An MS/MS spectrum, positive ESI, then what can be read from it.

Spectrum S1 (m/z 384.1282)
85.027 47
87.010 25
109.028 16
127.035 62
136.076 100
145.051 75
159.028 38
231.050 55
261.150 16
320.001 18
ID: Tentative composition C17H22NO9+. RT 153 s.
Peak formulas, by exact mass: 231.050 = C9H11O7+ | 159.028 = C6H7O5+ | 136.076 = C8H10NO+ | 109.028 = C6H5O2+

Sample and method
Species: Citrus sinensis
Acquired on: maXis 4G
Sample: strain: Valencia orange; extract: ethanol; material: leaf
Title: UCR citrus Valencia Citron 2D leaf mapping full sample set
